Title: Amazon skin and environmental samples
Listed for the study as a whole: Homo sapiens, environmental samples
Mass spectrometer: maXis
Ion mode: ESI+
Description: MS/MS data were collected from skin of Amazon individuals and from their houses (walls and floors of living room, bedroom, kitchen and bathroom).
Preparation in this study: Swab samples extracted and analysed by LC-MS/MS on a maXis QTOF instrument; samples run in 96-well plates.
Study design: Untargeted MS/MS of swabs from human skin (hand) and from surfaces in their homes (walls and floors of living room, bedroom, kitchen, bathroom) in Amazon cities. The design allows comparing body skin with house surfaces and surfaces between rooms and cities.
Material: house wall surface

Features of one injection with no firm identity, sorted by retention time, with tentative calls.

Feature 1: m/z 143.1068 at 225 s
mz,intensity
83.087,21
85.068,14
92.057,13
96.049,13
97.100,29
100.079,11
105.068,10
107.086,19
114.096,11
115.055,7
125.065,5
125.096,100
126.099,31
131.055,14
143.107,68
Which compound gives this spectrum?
Ion C8H15O2+, likely [M+H]+ of C8H14O2; structure open. This scan alone may not settle the call.
Structure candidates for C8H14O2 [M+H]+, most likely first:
0.09 gamma-Octanolactone, CCCCC1CCC(=O)O1
0.04 3,6-Octanedione, CCC(=O)CCC(=O)CC
0.03 6-methylheptane-2,5-dione, CC(=O)CCC(=O)C(C)C
0.03 3-methylheptane-2,6-dione, CC(=O)CCC(C)C(C)=O
0.03 2,5-Octanedione, CCCC(=O)CCC(C)=O
0.78 something else
Assigned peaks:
143.107 C8H15O2+ precursor
125.096 C8H13O+ (loss of H2O)
107.086 C8H11+ (loss of 2 H2O)
97.100 C7H13+ (loss of CH2O2)

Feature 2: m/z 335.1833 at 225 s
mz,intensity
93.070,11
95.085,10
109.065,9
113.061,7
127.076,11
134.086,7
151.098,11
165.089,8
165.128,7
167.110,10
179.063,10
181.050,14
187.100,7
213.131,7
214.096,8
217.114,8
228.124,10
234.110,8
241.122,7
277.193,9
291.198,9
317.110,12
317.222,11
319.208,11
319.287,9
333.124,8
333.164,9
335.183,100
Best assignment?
Tentative composition C17H28NaO5+. This spectrum alone may not be enough to confirm it.

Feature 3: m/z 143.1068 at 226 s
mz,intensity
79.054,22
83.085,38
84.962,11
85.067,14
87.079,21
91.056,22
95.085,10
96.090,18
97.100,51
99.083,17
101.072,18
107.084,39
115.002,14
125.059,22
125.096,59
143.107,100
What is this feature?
Ion C8H15O2+, likely [M+H]+ of C8H14O2; structure open.

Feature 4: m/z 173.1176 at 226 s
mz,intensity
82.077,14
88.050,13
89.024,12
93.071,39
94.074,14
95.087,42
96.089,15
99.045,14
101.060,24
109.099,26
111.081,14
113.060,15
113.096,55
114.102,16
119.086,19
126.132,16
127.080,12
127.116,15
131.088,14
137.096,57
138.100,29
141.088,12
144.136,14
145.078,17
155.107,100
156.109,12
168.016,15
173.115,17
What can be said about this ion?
Ion C9H17O3+, likely [M+H]+ of C9H16O3; structure open. This scan alone may not settle the call.
Assigned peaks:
155.107 C9H15O2+ (loss of H2O)
137.096 C9H13O+ (loss of 2 H2O)
119.086 C9H11+ (loss of 3 H2O)
113.096 C7H13O+ (loss of C2H4O2)
113.060 C6H9O2+ (loss of C3H8O)
111.081 C7H11O+ (loss of C2H6O2)
101.060 C5H9O2+ (loss of C4H8O)
93.071 C7H9+ (loss of C2H8O3)
89.024 C3H5O3+ (loss of C6H12)

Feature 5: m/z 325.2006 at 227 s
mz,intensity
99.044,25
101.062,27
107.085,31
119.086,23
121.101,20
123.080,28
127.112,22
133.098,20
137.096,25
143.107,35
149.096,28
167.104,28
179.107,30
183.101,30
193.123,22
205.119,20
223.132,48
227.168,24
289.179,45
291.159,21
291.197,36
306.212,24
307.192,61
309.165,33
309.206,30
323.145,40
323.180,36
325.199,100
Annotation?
Tentative composition C18H29O5+.
Structure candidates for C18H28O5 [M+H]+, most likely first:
0.16 Hymeglusin, CC(=CC(=O)O)C=C(C)CC(C)CCCCC1OC(=O)C1CO
0.04 C=CCOCC1(C)OC2OC3(C)CCC4C(C)CCC1C24OO3
0.03 Lachnellulone, CCCCCC1OC(=O)C(=C2CCC(CCCC)O2)C(=O)C1O
0.77 something else
Assigned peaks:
325.199 C18H29O5+ precursor
307.192 C18H27O4+ (loss of H2O)
291.159 C17H23O4+ (loss of CH6O)
289.179 C18H25O3+ (loss of 2 H2O)
223.132 C13H19O3+
193.123 C12H17O2+
183.101 C10H15O3+
179.107 C11H15O2+
149.096 C10H13O+
143.107 C8H15O2+
137.096 C9H13O+
127.112 C8H15O+
123.080 C8H11O+
121.101 C9H13+
119.086 C9H11+
107.085 C8H11+
99.044 C5H7O2+

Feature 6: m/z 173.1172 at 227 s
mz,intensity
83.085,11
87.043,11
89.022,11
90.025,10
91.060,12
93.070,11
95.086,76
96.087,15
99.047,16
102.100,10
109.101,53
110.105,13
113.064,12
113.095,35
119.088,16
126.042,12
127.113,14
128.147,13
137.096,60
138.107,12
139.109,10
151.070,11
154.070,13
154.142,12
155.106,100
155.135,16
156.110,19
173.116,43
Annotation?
Ion C9H17O3+, likely [M+H]+ of C9H16O3; structure open.
Assigned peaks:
173.116 C9H17O3+ precursor
155.106 C9H15O2+ (loss of H2O)
137.096 C9H13O+ (loss of 2 H2O)
127.113 C8H15O+ (loss of CH2O2)
109.101 C8H13+ (loss of CH2O2 + H2O)
95.086 C7H11+ (loss of C2H6O3)
93.070 C7H9+ (loss of C2H8O3)
89.022 C3H5O3+ (loss of C6H12)
87.043 C4H7O2+ (loss of C5H10O)
83.085 C6H11+ (loss of C3H6O3)

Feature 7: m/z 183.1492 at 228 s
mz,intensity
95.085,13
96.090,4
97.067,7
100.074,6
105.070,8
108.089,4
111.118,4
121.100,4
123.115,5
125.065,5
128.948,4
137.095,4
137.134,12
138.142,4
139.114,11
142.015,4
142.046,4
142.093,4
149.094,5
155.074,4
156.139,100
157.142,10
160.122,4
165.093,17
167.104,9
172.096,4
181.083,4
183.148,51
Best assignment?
Ion C10H19N2O+, likely [M+H]+ of C10H18N2O; structure open.
Assigned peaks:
183.148 C10H19N2O+ precursor
156.139 C9H18NO+ (loss of HCN)
105.070 C8H9+ (loss of C2H10N2O)
95.085 C7H11+ (loss of C3H8N2O)

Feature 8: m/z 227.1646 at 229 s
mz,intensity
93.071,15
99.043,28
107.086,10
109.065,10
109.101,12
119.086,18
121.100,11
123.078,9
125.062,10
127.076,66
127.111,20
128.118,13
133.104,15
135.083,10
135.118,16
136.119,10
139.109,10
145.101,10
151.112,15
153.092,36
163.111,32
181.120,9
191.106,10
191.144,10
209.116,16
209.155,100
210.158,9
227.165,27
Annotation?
Ion C13H23O3+, likely [M+H]+ of C13H22O3; structure open.
Assigned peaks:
227.165 C13H23O3+ precursor
191.144 C13H19O+ (loss of 2 H2O)
163.111 C11H15O+ (loss of C2H8O2)
153.092 C9H13O2+ (loss of C4H10O)
151.112 C10H15O+ (loss of C3H8O2)
145.101 C11H13+ (loss of C2H10O3)
127.111 C8H15O+
127.076 C7H11O2+
121.100 C9H13+
119.086 C9H11+
109.101 C8H13+
109.065 C7H9O+
107.086 C8H11+
99.043 C5H7O2+
93.071 C7H9+

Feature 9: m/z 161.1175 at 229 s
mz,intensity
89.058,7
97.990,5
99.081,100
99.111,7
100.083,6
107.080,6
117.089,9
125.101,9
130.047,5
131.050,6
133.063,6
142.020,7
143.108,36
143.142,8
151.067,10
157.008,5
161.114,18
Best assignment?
Ion C8H17O3+, likely [M+H]+ of C8H16O3; structure open. This scan alone may not settle the call.
Structure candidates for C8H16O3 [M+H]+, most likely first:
0.08 5-(1,3-dioxolan-2-yl)pentan-2-ol, CC(O)CCCC1OCCO1
0.05 2-hydroxyethyl hexanoate, CCCCCC(=O)OCCO
0.87 something else
Assigned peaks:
143.108 C8H15O2+ (loss of H2O)
99.081 C6H11O+ (loss of C2H6O2)

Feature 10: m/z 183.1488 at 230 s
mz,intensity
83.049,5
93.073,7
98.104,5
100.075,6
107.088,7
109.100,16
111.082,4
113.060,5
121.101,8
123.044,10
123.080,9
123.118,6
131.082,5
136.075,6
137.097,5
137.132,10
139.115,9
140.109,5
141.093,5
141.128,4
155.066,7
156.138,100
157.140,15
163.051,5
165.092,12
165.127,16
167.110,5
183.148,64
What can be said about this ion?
Ion C10H19N2O+, likely [M+H]+ of C10H18N2O; structure open.
Assigned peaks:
183.148 C10H19N2O+ precursor
156.138 C9H18NO+ (loss of HCN)
141.128 C9H17O+ (loss of CH2N2)
137.097 C9H13O+ (loss of CH6N2)
123.080 C8H11O+ (loss of C2H8N2)
121.101 C9H13+ (loss of CH6N2O)
100.075 C5H10NO+ (loss of C5H9N)
83.049 C5H7O+

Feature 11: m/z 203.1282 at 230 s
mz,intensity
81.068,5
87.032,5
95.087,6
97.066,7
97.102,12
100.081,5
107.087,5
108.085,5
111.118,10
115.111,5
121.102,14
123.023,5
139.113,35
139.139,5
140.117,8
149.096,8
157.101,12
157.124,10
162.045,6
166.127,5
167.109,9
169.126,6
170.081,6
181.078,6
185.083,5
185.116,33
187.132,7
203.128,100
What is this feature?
Ion formula C10H19O4+; adduct and structure open. This scan alone may not settle the call.

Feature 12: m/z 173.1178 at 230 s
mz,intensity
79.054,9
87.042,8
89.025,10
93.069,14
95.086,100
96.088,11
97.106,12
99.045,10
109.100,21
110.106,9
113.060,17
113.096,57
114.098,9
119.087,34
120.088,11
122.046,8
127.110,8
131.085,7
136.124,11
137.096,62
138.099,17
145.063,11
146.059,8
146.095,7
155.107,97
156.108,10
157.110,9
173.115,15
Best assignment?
Ion C9H17O3+, likely [M+H]+ of C9H16O3; structure open.
Assigned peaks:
155.107 C9H15O2+ (loss of H2O)
137.096 C9H13O+ (loss of 2 H2O)
113.096 C7H13O+ (loss of C2H4O2)
113.060 C6H9O2+ (loss of C3H8O)
109.100 C8H13+ (loss of CH2O2 + H2O)
95.086 C7H11+ (loss of C2H6O3)
93.069 C7H9+ (loss of C2H8O3)
79.054 C6H7+ (loss of C3H10O3)

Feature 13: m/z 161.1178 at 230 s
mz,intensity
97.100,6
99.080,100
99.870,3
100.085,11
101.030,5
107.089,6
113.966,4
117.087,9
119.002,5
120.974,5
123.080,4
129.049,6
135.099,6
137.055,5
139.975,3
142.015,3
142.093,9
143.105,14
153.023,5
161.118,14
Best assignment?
Ion C8H17O3+, likely [M+H]+ of C8H16O3; structure open. This scan alone may not settle the call.
Structure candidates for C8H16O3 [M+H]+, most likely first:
0.08 5-(1,3-dioxolan-2-yl)pentan-2-ol, CC(O)CCCC1OCCO1
0.05 2-hydroxyethyl hexanoate, CCCCCC(=O)OCCO
0.87 something else
Assigned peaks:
161.118 C8H17O3+ precursor
99.080 C6H11O+ (loss of C2H6O2)
97.100 C7H13+ (loss of CH2O2 + H2O)

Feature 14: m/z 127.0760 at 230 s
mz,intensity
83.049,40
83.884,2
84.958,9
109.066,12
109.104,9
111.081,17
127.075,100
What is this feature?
Tentative composition C7H11O2+.

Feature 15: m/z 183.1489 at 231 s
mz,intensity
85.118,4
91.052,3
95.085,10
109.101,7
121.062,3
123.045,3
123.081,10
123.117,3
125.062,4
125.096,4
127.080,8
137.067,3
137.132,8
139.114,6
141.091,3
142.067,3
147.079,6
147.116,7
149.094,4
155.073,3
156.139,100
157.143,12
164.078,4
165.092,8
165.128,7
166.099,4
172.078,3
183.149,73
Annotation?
Ion C10H19N2O+, likely [M+H]+ of C10H18N2O; structure open.
Assigned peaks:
183.149 C10H19N2O+ precursor
156.139 C9H18NO+ (loss of HCN)
125.096 C8H13O+ (loss of C2H6N2)
123.081 C8H11O+ (loss of C2H8N2)
109.101 C8H13+ (loss of C2H6N2O)
95.085 C7H11+ (loss of C3H8N2O)
